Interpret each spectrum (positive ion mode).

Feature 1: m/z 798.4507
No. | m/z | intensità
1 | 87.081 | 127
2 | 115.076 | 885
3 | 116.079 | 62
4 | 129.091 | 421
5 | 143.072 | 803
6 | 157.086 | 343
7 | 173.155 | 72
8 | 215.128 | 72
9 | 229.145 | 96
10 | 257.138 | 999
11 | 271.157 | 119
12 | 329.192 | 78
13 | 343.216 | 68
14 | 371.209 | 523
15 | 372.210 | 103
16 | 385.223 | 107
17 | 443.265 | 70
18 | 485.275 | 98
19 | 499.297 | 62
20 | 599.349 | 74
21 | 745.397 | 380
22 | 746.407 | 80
Likely CCC(C)C(OC(=O)C(OC(C)=O)C(C)C)C(=O)OC(C(=O)OC(C(=O)OC(C(=O)OCC(O)C(O)C(O)C(O)CO)C(C)CC)C(C)CC)C(C)CC (C37H64O17, [M+NH4]+). Likely class: Peptidomimetics. (p = 0.78). RT 4.1 min.
Possible structures for C37H64O17 [M+NH4]+ (probability): CCC(C)C(OC(=O)C(OC(C)=O)C(C)C)C(=O)OC(C(=O)OC(C(=O)OC(C(=O)OCC(O)C(O)C(O)C(O)CO)C(C)CC)C(C)CC)C(C)CC 78%; something else 22%
Annotated peaks: 87.081 C5H11O+; 115.076 C6H11O2+ (*C(OC(C)=O)C(C)C); 129.091 C7H13O2+; 143.072 C7H11O3+ (*C(=O)C(OC(C)=O)C(C)C); 157.086 C8H13O3+; 173.155 C10H21O2+; 215.128 C11H19O4+; 229.145 C12H21O4+ (*C(OC(=O)C(OC(C)=O)C(C)C)C(C)CC); 257.138 C13H21O5+ (*C(=O)C(OC(=O)C(OC(C)=O)C(C)C)C(C)CC); 329.192 C24H25O+; 371.209 C19H31O7+; 385.223 C20H33O7+; 443.265 C23H39O8+; 485.275 C25H41O9+; 745.397 C37H61O15+

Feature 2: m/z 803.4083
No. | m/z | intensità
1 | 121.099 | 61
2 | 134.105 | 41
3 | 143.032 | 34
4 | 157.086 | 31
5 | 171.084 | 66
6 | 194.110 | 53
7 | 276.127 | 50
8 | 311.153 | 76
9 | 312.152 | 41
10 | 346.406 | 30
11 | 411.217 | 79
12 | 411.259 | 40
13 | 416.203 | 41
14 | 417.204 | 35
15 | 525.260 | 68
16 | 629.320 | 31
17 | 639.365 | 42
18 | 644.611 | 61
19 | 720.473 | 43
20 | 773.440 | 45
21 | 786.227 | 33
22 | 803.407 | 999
Ion C37H64NaO17+, likely [M+Na]+ of C37H64O17; structure open. This ion alone may not settle the call. (p = 0.73). RT 4.2 min.
Annotated peaks: 157.086 C8H13O3+; 311.153 C16H23O6+; 411.259 C19H39O9+; 525.260 C23H41O13+; 803.407 C37H64NaO17+ precursor

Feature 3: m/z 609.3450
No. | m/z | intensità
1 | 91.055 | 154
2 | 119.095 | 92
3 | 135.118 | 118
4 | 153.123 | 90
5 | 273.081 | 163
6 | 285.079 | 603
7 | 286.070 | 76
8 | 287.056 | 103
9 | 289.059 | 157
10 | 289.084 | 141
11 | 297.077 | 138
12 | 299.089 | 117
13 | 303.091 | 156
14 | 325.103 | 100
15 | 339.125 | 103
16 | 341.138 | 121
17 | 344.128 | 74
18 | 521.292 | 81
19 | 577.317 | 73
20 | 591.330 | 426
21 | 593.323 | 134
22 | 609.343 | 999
Tentatively Cc1cc(CCC(=O)OCCOCCOCCOC(=O)CCc2cc(C)c(O)c(C(C)(C)C)c2)cc(C(C)(C)C)c1O (C34H50O8, [M+Na]+). This ion alone may not settle the call. (p = 0.53). RT 4.3 min.
Annotated peaks: 91.055 C7H7+; 135.118 C10H15+; 153.123 C8H18NaO+; 285.079 C16H13O5+; 297.077 C17H13O5+; 339.125 C20H19O5+; 577.317 C33H46NaO7+; 591.330 C34H48NaO7+; 609.343 C34H50NaO8+ precursor

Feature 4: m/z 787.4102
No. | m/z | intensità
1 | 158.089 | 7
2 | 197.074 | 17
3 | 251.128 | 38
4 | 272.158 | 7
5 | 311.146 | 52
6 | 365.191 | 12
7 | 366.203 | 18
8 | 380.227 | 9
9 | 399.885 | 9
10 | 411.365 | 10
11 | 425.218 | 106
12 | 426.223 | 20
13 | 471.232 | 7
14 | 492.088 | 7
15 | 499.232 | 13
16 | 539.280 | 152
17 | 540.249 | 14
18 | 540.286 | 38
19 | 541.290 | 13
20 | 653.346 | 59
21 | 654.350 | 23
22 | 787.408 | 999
Likely CCC(C)C(OC(C)=O)C(=O)OC(C(=O)OC(C(=O)OC(C(=O)OC(C(=O)OCC(O)C(O)C(O)CO)C(C)CC)C(C)CC)C(C)CC)C(C)CC (C37H64O16, [M+Na]+). (p = 0.78). RT 4.3 min.
Possible structures for C37H64O16 [M+Na]+ (probability): CCC(C)C(OC(C)=O)C(=O)OC(C(=O)OC(C(=O)OC(C(=O)OC(C(=O)OCC(O)C(O)C(O)CO)C(C)CC)C(C)CC)C(C)CC)C(C)CC 78%; something else 22%
Annotated peaks: 411.365 C29H47O+; 499.232 C19H40NaO13+; 787.408 C37H64NaO16+ precursor

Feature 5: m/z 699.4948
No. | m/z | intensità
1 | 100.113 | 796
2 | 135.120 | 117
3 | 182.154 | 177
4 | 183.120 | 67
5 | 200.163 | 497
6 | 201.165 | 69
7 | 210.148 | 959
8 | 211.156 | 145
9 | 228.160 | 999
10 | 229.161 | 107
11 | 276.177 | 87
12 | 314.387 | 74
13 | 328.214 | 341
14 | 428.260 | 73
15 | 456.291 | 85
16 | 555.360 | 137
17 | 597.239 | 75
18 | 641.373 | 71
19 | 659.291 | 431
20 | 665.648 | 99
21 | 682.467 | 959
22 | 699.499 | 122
[M+NH4]+ of C36H63N3O9; a weak lead is Enniatin A, CCC(C)C1C(=O)OC(C(C)C)C(=O)N(C)C(C(C)CC)C(=O)OC(C(C)C)C(=O)N(C)C(C(C)CC)C(=O)OC(C(C)C)C(=O)N1C or something close to it. Likely class: Peptidomimetics. (p = 0.54). RT 4.6 min.
Possible structures for C36H63N3O9 [M+NH4]+ (probability): Enniatin A, CCC(C)C1C(=O)OC(C(C)C)C(=O)N(C)C(C(C)CC)C(=O)OC(C(C)C)C(=O)N(C)C(C(C)CC)C(=O)OC(C(C)C)C(=O)N1C 54%; Enniatin C, CC(C)CC1C(=O)OC(C(C)C)C(=O)N(C)C(CC(C)C)C(=O)OC(C(C)C)C(=O)N(C)C(CC(C)C)C(=O)OC(C(C)C)C(=O)N1C 4%; something else 42%
Annotated peaks: 100.113 C6H14N+; 182.154 C11H20NO+; 210.148 C12H20NO2+; 211.156 C10H19N4O+; 228.160 C12H22NO3+; 276.177 C20H22N+; 328.214 C17H30NO5+; 555.360 C29H51N2O8+; 682.467 C36H64N3O9+

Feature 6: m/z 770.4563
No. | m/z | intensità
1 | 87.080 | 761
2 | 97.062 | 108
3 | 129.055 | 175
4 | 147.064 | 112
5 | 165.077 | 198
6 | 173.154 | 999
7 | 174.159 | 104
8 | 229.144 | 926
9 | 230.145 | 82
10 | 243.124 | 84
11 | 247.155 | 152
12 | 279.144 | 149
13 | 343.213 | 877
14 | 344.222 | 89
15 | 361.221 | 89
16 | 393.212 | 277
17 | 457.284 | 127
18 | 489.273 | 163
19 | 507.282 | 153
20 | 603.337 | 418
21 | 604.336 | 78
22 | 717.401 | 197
Likely CCC(C)C(O)C(=O)OC(C(=O)OC(C(=O)OC(C(=O)OC(C(=O)OCC(O)C(O)C(O)C(O)CO)C(C)CC)C(C)CC)C(C)CC)C(C)CC or a close isomer (C36H64O16, [M+NH4]+). Likely class: Peptidomimetics. (p = 0.87). RT 4.0 min.
Possible structures for C36H64O16 [M+NH4]+ (probability): CCC(C)C(O)C(=O)OC(C(=O)OC(C(=O)OC(C(=O)OC(C(=O)OCC(O)C(O)C(O)C(O)CO)C(C)CC)C(C)CC)C(C)CC)C(C)CC 19%; Hormonemate C, CCC(C)C(O)C(=O)OC(C(=O)OC(C(=O)OC(C(=O)OC(C(=O)OC(C(O)CO)C(O)C(O)CO)C(C)CC)C(C)CC)C(C)CC)C(C)CC 8%; something else 73%
Annotated peaks: 87.080 C5H11O+; 129.055 C6H9O3+; 147.064 C6H11O4+; 165.077 C6H13O5+; 173.154 C10H21O2+; 229.144 C12H21O4+; 243.124 C12H19O5+; 247.155 C12H23O5+; 279.144 C12H23O7+; 343.213 C18H31O6+; 344.222 C21H30NO3+; 361.221 C18H33O7+; 393.212 C18H33O9+; 457.284 C24H41O8+; 489.273 C24H41O10+; 507.282 C24H43O11+; 717.401 C36H61O14+

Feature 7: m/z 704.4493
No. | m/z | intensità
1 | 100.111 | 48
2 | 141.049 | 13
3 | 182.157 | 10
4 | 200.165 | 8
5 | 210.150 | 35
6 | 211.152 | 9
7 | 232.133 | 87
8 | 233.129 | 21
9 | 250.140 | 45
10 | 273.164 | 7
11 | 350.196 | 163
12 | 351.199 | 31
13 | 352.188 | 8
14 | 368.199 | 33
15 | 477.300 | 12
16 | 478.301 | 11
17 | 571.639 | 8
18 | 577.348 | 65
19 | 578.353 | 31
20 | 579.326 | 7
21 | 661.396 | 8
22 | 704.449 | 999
[M+Na]+ of C36H63N3O9; a weak lead is Enniatin A, CCC(C)C1C(=O)OC(C(C)C)C(=O)N(C)C(C(C)CC)C(=O)OC(C(C)C)C(=O)N(C)C(C(C)CC)C(=O)OC(C(C)C)C(=O)N1C or something close to it. Likely class: Peptidomimetics. (p = 0.61). RT 4.6 min.
Possible structures for C36H63N3O9 [M+Na]+ (probability): Enniatin A, CCC(C)C1C(=O)OC(C(C)C)C(=O)N(C)C(C(C)CC)C(=O)OC(C(C)C)C(=O)N(C)C(C(C)CC)C(=O)OC(C(C)C)C(=O)N1C 61%; Enniatin A2, CCC(C)C1C(=O)OC(C(C)C)C(=O)N(C)C(C(C)CC)C(=O)OC(C(C)C)C(=O)N(C)C(CC(C)C)C(=O)OC(C(C)C)C(=O)N1C 8%; Enniatin C, CC(C)CC1C(=O)OC(C(C)C)C(=O)N(C)C(CC(C)C)C(=O)OC(C(C)C)C(=O)N(C)C(CC(C)C)C(=O)OC(C(C)C)C(=O)N1C 6%; something else 25%
Annotated peaks: 100.111 C6H14N+; 141.049 C2H9N2O5+; 200.165 C11H22NO2+; 210.150 C12H20NO2+; 661.396 C34H58N2NaO9+; 704.449 C36H63N3NaO9+ precursor

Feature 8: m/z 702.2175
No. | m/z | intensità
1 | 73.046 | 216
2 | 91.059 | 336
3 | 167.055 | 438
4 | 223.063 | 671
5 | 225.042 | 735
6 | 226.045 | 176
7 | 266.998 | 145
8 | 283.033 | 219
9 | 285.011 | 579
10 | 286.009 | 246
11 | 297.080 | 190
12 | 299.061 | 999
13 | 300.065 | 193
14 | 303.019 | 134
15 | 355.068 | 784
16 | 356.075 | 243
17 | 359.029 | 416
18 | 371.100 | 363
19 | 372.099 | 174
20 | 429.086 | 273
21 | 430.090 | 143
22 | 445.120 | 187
Likely siloxane background ion. (p = 0.95). RT 5.3 min.

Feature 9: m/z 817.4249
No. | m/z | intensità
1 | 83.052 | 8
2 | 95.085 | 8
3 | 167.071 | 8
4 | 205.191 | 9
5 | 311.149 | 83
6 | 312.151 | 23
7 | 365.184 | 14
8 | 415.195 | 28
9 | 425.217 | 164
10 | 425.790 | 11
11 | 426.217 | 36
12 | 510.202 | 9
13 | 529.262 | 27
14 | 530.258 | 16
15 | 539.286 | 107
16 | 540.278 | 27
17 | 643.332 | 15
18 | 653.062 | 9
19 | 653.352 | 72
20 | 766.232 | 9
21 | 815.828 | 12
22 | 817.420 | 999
Likely CCC(C)C(OC(C)=O)C(=O)OC(C(=O)OC(C(=O)OC(C(=O)OC(C(=O)OC(CO)C(O)C(O)C(O)CO)C(C)CC)C(C)CC)C(C)CC)C(C)CC or a close isomer (C38H66O17, [M+Na]+). (p = 0.84). RT 4.8 min.
Possible structures for C38H66O17 [M+Na]+ (probability): CCC(C)C(OC(C)=O)C(=O)OC(C(=O)OC(C(=O)OC(C(=O)OC(C(=O)OCC(O)C(O)C(O)C(O)CO)C(C)CC)C(C)CC)C(C)CC)C(C)CC 30%; CCC(C)C(OC(C)=O)C(=O)OC(C(=O)OC(C(=O)OC(C(=O)OC(C(=O)OC(CO)C(O)C(O)C(O)CO)C(C)CC)C(C)CC)C(C)CC)C(C)CC 29%; CCC(C)C(OC(C)=O)C(=O)OC(C(=O)OC(C(=O)OC(C(=O)OC(C(=O)OC(C(O)CO)C(O)C(O)CO)C(C)CC)C(C)CC)C(C)CC)C(C)CC (in silico) 4%; something else 37%
Annotated peaks: 167.071 C9H11O3+; 817.420 C38H66NaO17+ precursor

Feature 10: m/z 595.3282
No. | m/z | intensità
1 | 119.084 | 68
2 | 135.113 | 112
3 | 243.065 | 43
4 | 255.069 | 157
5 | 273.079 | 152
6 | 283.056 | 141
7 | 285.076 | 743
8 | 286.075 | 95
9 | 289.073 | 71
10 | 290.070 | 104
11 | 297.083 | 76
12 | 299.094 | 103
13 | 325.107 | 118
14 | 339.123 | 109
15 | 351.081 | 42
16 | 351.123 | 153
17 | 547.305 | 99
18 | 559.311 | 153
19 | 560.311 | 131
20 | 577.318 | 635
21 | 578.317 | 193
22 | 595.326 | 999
Tentative composition C35H47O8+. (p = 0.59). RT 4.0 min.
Possible structures for C35H46O8 [M+H]+ (probability): Asperphenalenone I, CC(=CCCC(C)=CCC1(O)C(=O)c2c(O)cc(C)c3c(O)c(C)c(O)c(c23)C1=O)CCC=C(C)CCC(O)C(C)(C)O 40%; something else 60%
Annotated peaks: 119.084 C9H11+; 243.065 C14H11O4+; 285.076 C16H13O5+; 289.073 C15H13O6+; 299.094 C17H15O5+; 325.107 C19H17O5+; 339.123 C20H19O5+; 351.123 C21H19O5+; 547.305 C34H43O6+; 559.311 C35H43O6+; 577.318 C35H45O7+; 595.326 C35H47O8+ precursor

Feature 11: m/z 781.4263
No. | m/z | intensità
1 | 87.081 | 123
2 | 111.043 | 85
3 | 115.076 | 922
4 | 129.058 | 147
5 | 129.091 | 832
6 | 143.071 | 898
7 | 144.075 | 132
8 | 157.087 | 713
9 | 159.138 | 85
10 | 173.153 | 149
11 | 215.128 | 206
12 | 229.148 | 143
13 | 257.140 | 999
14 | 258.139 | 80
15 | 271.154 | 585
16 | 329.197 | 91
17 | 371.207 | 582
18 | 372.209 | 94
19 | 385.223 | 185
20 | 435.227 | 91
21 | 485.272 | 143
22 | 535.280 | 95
Likely CCC(C)C(OC(=O)C(OC(C)=O)C(C)C)C(=O)OC(C(=O)OC(C(=O)OC(C(=O)OCC(O)C(O)C(O)C(O)CO)C(C)CC)C(C)CC)C(C)CC (C37H64O17, [M+H]+). Likely class: Peptidomimetics. (p = 0.78). RT 4.1 min.
Possible structures for C37H64O17 [M+H]+ (probability): CCC(C)C(OC(=O)C(OC(C)=O)C(C)C)C(=O)OC(C(=O)OC(C(=O)OC(C(=O)OCC(O)C(O)C(O)C(O)CO)C(C)CC)C(C)CC)C(C)CC 78%; something else 22%
Annotated peaks: 87.081 C5H11O+; 111.043 C6H7O2+; 115.076 C6H11O2+ (*C(OC(C)=O)C(C)C); 129.091 C7H13O2+; 143.071 C7H11O3+ (*C(=O)C(OC(C)=O)C(C)C); 157.087 C8H13O3+; 159.138 C9H19O2+; 173.153 C10H21O2+; 215.128 C11H19O4+; 257.140 C13H21O5+ (*C(=O)C(OC(=O)C(OC(C)=O)C(C)C)C(C)CC); 271.154 C14H23O5+; 329.197 C17H29O6+; 371.207 C19H31O7+; 385.223 C20H33O7+; 435.227 C20H35O10+; 485.272 C25H41O9+; 535.280 C25H43O12+

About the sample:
Mass spectrometer: Maxis II HD Bruker q-TOF
Run type: standard
Title: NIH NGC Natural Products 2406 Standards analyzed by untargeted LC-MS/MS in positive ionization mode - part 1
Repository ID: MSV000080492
